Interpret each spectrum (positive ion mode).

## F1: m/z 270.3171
270.317 (100) (C18H40N+ (precursor))
187.227 (5)
186.223 (45) (C12H28N+ loss of C6H12)
184.209 (2)
102.128 (4) (C6H16N+ loss of C12H24)
What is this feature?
The ion is C18H40N+. A better scan would help confirm this. tR 403 s.

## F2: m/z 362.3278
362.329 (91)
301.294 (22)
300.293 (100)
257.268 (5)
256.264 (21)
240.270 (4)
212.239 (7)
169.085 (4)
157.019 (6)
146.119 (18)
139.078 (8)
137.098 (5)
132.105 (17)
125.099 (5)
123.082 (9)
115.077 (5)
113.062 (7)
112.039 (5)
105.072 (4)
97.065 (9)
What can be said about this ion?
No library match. Ranked ion formulas (unconfirmed): C20H44NO4+ (72% of fragment height). Assuming C20H44NO4+: fragments: 300.293 C18H38NO2+, 256.264 C16H34NO+, 240.270 C16H34N+, 212.239 C14H30N+, 137.098 C9H13O+, 125.099 C8H13O+, 123.082 C8H11O+, 115.077 C6H11O2+, 113.062 C6H9O2+, 105.072 C8H9+, 97.065 C6H9O+. tR 355 s.

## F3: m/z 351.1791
351.177 (45) (C17H28NaO6+ (precursor))
349.238 (10)
349.198 (37)
349.164 (23)
294.137 (10)
293.137 (100) (C14H22NaO5+ loss of C3H6O)
291.161 (17)
291.123 (16) (C14H20NaO5+ loss of C3H8O)
237.113 (31)
236.100 (14)
235.133 (19) (C12H20NaO3+ loss of C5H8O3)
235.096 (75) (C11H16NaO4+ loss of C6H12O2)
233.115 (18)
223.096 (20) (C10H16NaO4+ loss of C7H12O2)
221.113 (10)
209.081 (33)
203.107 (11) (C11H16NaO2+ loss of C6H12O4)
193.084 (35) (C9H14NaO3+ loss of C8H14O3)
181.086 (15) (C8H14NaO3+ loss of C9H14O3)
179.108 (10) (C11H15O2+ loss of C6H13NaO4)
179.071 (30)
177.090 (16) (C9H14NaO2+ loss of C8H14O4)
137.098 (12) (C9H13O+)
137.058 (11) (C6H10NaO2+)
123.081 (22) (C8H11O+)
123.044 (39) (C7H7O2+)
109.103 (15) (C8H13+)
97.065 (16) (C6H9O+)
Which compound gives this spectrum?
Ion C17H28NaO6+, likely [M+Na]+ of C17H28O6; structure open. tR 633 s.

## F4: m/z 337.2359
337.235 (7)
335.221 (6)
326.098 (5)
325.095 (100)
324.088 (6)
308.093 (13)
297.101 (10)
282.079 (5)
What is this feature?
Best ion formula, uncertain: C18H34NaO4+. This ion alone may not settle the call. Some main peaks are unassigned, so the spectrum may be mixed. tR 353 s.

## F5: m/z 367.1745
367.177 (20) (C17H28NaO7+ (precursor))
365.193 (13)
365.152 (13)
309.167 (10)
309.135 (17)
307.151 (20)
295.155 (11)
293.138 (13) (C14H22NaO5+ loss of C3H6O2)
291.122 (10) (C14H20NaO5+ loss of C3H8O2)
284.298 (19)
237.110 (100) (C11H18NaO4+ loss of C6H10O3)
235.133 (26) (C12H20NaO3+ loss of C5H8O4)
235.097 (10) (C11H16NaO4+ loss of C6H12O3)
209.081 (49) (C9H14NaO4+ loss of C8H14O3)
195.101 (16) (C9H16NaO3+ loss of C8H12O4)
193.087 (30)
183.066 (18)
181.085 (37) (C8H14NaO3+ loss of C9H14O4)
179.070 (34) (C8H12NaO3+ loss of C9H16O4)
165.055 (13)
137.057 (11)
124.087 (11)
123.118 (10) (C9H15+)
123.083 (25)
123.043 (42) (C5H8NaO2+)
121.064 (34) (C6H10NaO+)
111.081 (14) (C7H11O+)
109.102 (11) (C8H13+)
Identity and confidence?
Best ion formula, uncertain: C17H28NaO7+. The call may need more than this one scan. tR 615 s.

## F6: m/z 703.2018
489.117 (7)
332.087 (16)
331.083 (100) (C17H15O7+)
329.067 (19) (C17H13O7+)
315.051 (6) (C16H11O7+)
209.082 (7) (C11H13O4+)
177.057 (9) (C10H9O3+)
147.046 (39) (C9H7O2+)
137.062 (4) (C8H9O2+)
Best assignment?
Best ion formula, uncertain: C37H35O14+. tR 339 s.

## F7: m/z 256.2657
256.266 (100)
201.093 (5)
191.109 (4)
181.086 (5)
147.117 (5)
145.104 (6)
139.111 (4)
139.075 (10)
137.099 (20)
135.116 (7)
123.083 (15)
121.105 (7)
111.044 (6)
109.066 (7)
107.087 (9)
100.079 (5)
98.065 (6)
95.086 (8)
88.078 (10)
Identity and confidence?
The ion is C16H34NO+. A better scan would help confirm this. tR 495 s.

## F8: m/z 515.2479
513.387 (22)
385.183 (25)
325.165 (25) (C15H26NaO6+ loss of C8H14O5)
311.145 (45)
271.115 (44) (C20H15O+)
267.124 (29)
253.105 (26)
251.130 (26) (C14H19O4+)
239.090 (25)
237.111 (90) (C11H18NaO4+)
235.129 (29)
225.075 (24) (C9H14NaO5+)
223.097 (26)
211.096 (24) (C9H16NaO4+)
209.079 (76)
197.079 (55) (C8H14NaO4+)
195.101 (49) (C9H16NaO3+)
181.083 (41)
179.070 (38) (C8H12NaO3+)
177.090 (45) (C9H14NaO2+)
165.054 (26) (C7H10NaO3+)
137.099 (24) (C9H13O+)
137.058 (60) (C6H10NaO2+)
123.083 (29)
123.043 (100) (C5H8NaO2+)
121.064 (28) (C6H10NaO+)
99.045 (23) (C5H7O2+)
97.067 (32) (C6H9O+)
Which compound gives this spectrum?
Ion C23H40NaO11+, likely [M+Na]+ of C23H40O11; structure open. tR 576 s.

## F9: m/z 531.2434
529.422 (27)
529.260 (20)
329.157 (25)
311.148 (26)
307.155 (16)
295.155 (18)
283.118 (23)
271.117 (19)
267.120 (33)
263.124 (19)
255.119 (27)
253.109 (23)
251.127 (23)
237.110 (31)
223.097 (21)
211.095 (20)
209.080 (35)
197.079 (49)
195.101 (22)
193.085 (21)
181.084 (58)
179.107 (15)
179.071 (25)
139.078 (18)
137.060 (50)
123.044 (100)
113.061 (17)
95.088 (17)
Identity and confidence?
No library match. No confident formula. Fragments with one fitting formula: 139.078 C8H11O2+, 95.088 C7H11+. tR 614 s.

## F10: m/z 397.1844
397.180 (15)
395.204 (17)
395.166 (12)
267.123 (24)
251.130 (11) (C14H19O4+ loss of C4H11NaO4)
237.113 (33)
235.134 (11) (C12H20NaO3+ loss of C6H10O5)
235.094 (11)
223.095 (21) (C10H16NaO4+ loss of C8H14O4)
221.119 (13)
209.080 (100) (C9H14NaO4+ loss of C9H16O4)
207.102 (16)
195.099 (13) (C9H16NaO3+)
193.084 (32) (C9H14NaO3+)
181.081 (10)
179.104 (20)
179.070 (21) (C8H12NaO3+)
177.093 (13) (C11H13O2+)
165.053 (12) (C7H10NaO3+)
163.073 (17) (C8H12NaO2+)
151.072 (11)
133.102 (11) (C10H13+)
125.059 (12) (C5H10NaO2+)
123.119 (13) (C9H15+)
123.082 (19) (C8H11O+)
123.043 (34) (C5H8NaO2+)
109.100 (13)
95.088 (11) (C7H11+)
Best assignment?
Ion C18H30NaO8+, likely [M+Na]+ of C18H30O8; structure open. tR 597 s.

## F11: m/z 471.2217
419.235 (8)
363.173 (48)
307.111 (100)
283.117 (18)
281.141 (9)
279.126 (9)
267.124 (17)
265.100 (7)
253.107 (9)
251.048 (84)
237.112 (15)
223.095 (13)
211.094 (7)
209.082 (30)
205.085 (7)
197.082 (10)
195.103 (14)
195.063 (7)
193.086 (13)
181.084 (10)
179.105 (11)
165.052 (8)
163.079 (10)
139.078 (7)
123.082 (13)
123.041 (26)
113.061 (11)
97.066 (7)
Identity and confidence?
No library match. No confident formula. Fragments with one fitting formula: 139.078 C8H11O2+, 123.082 C8H11O+. tR 499 s.

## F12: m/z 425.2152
425.220 (34) (C20H34NaO8+ (precursor))
423.198 (17)
295.153 (25) (C14H24NaO5+ loss of C6H10O3)
293.135 (28)
267.122 (27) (C12H20NaO5+ loss of C8H14O3)
251.128 (21) (C12H20NaO4+ loss of C8H14O4)
237.110 (100) (C11H18NaO4+ loss of C9H16O4)
235.133 (29)
223.096 (25) (C10H16NaO4+)
211.096 (14) (C9H16NaO4+)
209.079 (40) (C9H14NaO4+)
207.101 (14) (C10H16NaO3+)
205.084 (17) (C10H14NaO3+)
197.079 (25) (C8H14NaO4+)
195.100 (15) (C9H16NaO3+)
193.085 (21) (C9H14NaO3+)
181.085 (44) (C8H14NaO3+)
179.105 (19) (C9H16NaO2+)
179.070 (52) (C8H12NaO3+)
177.090 (22) (C9H14NaO2+)
165.094 (20) (C10H13O2+)
165.053 (22) (C7H10NaO3+)
151.150 (14) (C11H19+)
139.076 (15) (C8H11O2+)
137.098 (16) (C9H13O+)
137.059 (16) (C6H10NaO2+)
123.042 (73) (C5H8NaO2+)
121.064 (20) (C6H10NaO+)
Identity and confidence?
Ion C20H34NaO8+, likely [M+Na]+ of C20H34O8; structure open. A better scan would help confirm this. tR 630 s.

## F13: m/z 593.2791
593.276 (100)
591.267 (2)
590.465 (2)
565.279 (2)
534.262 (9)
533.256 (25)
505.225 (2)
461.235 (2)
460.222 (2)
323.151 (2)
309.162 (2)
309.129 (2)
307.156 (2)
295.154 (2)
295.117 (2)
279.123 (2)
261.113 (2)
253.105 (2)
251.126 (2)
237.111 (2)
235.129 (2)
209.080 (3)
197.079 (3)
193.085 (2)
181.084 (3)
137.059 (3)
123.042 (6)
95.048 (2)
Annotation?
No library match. No confident formula. Neutral losses: C2H4O2 to 533.256. tR 523 s.

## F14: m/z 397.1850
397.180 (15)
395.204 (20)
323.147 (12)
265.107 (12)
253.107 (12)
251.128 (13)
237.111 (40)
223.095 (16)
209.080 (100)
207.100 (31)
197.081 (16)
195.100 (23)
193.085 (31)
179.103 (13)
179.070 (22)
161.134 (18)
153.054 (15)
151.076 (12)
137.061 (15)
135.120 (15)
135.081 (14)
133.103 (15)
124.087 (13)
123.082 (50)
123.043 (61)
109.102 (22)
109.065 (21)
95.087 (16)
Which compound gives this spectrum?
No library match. No confident formula. Neutral losses: C6H10O4 to 251.128. Fragments with one fitting formula: 161.134 C12H17+, 133.103 C10H13+, 109.102 C8H13+, 95.087 C7H11+. tR 630 s.

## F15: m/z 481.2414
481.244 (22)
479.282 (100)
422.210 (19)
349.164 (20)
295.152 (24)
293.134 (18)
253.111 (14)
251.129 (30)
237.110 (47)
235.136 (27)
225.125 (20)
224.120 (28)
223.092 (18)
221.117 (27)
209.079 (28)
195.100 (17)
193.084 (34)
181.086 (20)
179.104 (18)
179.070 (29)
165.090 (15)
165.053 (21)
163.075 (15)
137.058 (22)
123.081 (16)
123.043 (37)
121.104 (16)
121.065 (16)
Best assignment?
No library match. No confident formula. Fragments with one fitting formula: 121.104 C9H13+. tR 592 s.

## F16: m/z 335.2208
335.221 (100) (C18H32NaO4+ (precursor))
333.204 (12)
333.174 (5)
325.096 (6)
241.110 (4)
197.081 (4) (C8H14NaO4+ loss of C10H18)
175.034 (4)
169.087 (4) (C9H13O3+ loss of C9H19NaO)
161.099 (4) (C11H13O+ loss of C7H19NaO3)
161.032 (4)
157.020 (4)
145.104 (7) (C11H13+ loss of C7H19NaO4)
145.051 (3) (C6H9O4+ loss of C12H23Na)
127.074 (3) (C5H12NaO2+)
123.080 (8)
117.073 (4)
115.075 (4) (C6H11O2+)
109.104 (4)
97.064 (6)
95.087 (5) (C7H11+)
83.050 (5) (C5H7O+)
81.072 (4) (C6H9+)
69.073 (4)
What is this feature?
Best ion formula, uncertain: C18H32NaO4+. tR 354 s.

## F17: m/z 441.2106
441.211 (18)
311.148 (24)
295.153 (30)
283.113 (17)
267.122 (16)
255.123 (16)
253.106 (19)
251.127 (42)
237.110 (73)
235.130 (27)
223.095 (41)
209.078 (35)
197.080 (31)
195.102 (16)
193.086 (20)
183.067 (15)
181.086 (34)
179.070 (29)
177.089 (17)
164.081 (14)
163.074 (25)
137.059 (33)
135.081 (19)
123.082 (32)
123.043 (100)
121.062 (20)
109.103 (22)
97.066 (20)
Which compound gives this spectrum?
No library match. No confident formula. Neutral losses: C6H10O4 to 295.153. Fragments with one fitting formula: 109.103 C8H13+. tR 612 s.

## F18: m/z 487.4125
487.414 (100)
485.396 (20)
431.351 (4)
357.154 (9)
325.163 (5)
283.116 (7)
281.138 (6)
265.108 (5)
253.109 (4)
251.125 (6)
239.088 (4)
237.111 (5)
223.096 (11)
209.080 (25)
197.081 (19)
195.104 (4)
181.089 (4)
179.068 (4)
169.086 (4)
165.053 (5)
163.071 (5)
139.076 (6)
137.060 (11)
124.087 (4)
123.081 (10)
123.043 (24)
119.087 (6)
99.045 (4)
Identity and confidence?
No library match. No confident formula. Neutral losses: C4H8 to 431.351. Fragments with one fitting formula: 119.087 C9H11+. tR 591 s.

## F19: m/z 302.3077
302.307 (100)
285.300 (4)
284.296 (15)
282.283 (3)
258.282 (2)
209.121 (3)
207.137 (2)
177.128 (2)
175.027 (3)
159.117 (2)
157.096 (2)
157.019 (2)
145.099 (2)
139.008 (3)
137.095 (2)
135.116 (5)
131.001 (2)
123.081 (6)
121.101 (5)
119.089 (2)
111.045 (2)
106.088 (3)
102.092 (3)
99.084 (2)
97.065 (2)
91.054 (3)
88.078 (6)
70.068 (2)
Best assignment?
The ion is C18H40NO2+. tR 389 s.

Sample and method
Organism or sample type: Zea mays
MS platform: maXis
Preparation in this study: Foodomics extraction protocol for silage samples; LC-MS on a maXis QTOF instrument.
Sample: material: corn silage; treatment: after ensiling
Title: Corn silage samples 2017-2018
